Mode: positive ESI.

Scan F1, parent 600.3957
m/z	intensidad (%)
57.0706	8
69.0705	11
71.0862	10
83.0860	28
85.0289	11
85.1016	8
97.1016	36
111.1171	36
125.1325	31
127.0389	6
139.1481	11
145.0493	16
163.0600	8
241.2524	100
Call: Formula candidates: C28H58NO12+ 0.68. Top candidate: [M+NH4]+ of C28H54O12. Under C28H58NO12+: fragments: 241.2524 C16H33O+, 163.0600 C6H11O5+, 145.0493 C6H9O4+, 139.1481 C10H19+, 127.0389 C6H7O3+, 125.1325 C9H17+, 111.1171 C8H15+, 97.1016 C7H13+, 85.1016 C6H13+, 85.0289 C4H5O2+, 83.0860 C6H11+, 71.0862 C5H11+, 69.0705 C5H9+, 57.0706 C4H9+. Eluted at 13.5 min.

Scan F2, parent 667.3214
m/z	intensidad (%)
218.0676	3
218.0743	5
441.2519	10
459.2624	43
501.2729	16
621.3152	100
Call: Neutral losses: CH2O2 to 621.3152. Formula candidates: C29H52N2O13P+ 0.12. Eluted at 13.4 min.

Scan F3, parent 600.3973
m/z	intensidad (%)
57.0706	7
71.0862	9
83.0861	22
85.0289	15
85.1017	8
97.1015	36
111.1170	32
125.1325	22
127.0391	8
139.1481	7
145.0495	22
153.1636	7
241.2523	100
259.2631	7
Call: Small ions: 153.1636 C11H21+, 139.1481 C10H19+, 125.1325 C9H17+, 111.1170 C8H15+, 97.1015 C7H13+, 85.1017 C6H13+, 85.0289 C4H5O2+, 83.0861 C6H11+, 71.0862 C5H11+, 57.0706 C4H9+. Formula candidates: C28H58NO12+ 0.24. Eluted at 13.6 min.

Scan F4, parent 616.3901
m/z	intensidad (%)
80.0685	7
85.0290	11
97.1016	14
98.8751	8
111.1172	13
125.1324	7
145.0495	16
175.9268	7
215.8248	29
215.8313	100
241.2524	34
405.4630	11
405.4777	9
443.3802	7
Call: Small ions: 125.1324 C9H17+, 111.1172 C8H15+, 97.1016 C7H13+, 85.0290 C4H5O2+. Eluted at 13.5 min.

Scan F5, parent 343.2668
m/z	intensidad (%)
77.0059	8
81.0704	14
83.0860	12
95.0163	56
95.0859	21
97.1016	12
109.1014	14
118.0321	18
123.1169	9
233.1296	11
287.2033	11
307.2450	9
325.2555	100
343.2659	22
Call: Likely formula C20H38O2S ([M+H]+, ion C20H39O2S+). Confidence 0.73. Eluted at 13.5 min.
Peak assignments: 77.0059: C2H5OS+ | 81.0704: C6H9+ | 83.0860: C6H11+ | 95.0163: C2H7O2S+ | 95.0859: C7H11+ | 97.1016: C7H13+ | 109.1014: C8H13+ | 123.1169: C9H15+ | 287.2033: C16H31O2S+ (C4H8 lost) | 307.2450: C20H35S+ (2 H2O lost) | 325.2555: C20H37OS+ (H2O lost) | 343.2659: C20H39O2S+ precursor
Chance of each structure for C20H38O2S [M+H]+: CCCCCC=CCC=CCCCCCCCCS(=O)CCO (in silico), p=18% | none of these, p=82%

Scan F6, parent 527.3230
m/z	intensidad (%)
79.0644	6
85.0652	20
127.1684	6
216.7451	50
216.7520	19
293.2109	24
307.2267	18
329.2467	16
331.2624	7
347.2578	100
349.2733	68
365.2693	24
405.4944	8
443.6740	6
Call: Ion formula probably C28H47O9+. Confidence 0.59. Eluted at 13.3 min.
Peak assignments: 85.0652: C5H9O+ | 293.2109: C18H29O3+ | 307.2267: C19H31O3+ | 329.2467: C22H33O2+ (C6H14O7 lost) | 331.2624: C22H35O2+ (C6H12O7 lost) | 347.2578: C22H35O3+ (C6H12O6 lost) | 349.2733: C22H37O3+ (C6H10O6 lost) | 365.2693: C22H37O4+ (C6H10O5 lost)

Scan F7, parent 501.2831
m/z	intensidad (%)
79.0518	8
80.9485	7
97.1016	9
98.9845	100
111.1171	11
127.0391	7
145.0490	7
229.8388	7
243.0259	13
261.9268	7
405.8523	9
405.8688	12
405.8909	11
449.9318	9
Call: Small ions: 127.0391 C6H7O3+, 111.1171 C8H15+, 97.1016 C7H13+. Eluted at 13.5 min.

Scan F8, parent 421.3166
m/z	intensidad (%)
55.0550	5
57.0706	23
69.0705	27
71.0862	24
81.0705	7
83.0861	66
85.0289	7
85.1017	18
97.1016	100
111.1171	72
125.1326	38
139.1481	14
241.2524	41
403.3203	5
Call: Neutral losses: C6H12O6 to 241.2524. Formula candidates: C22H45O7+ 0.81. Top candidate: [M+H]+ of C22H44O7. Under C22H45O7+: fragments: 241.2524 C16H33O+, 139.1481 C10H19+, 125.1326 C9H17+, 111.1171 C8H15+, 97.1016 C7H13+, 85.1017 C6H13+, 85.0289 C4H5O2+, 83.0861 C6H11+, 81.0705 C6H9+, 71.0862 C5H11+, 69.0705 C5H9+, 57.0706 C4H9+, 55.0550 C4H7+. Eluted at 13.5 min.

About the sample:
Organism: Euploea core
MS platform: Q Exactive
Study design: Untargeted metabolomics of a gut segment (midgut, MG1) from the butterfly Euploea core.
Project: Euploeacore ECMG1gutsegment untargeted mzxml
Accession: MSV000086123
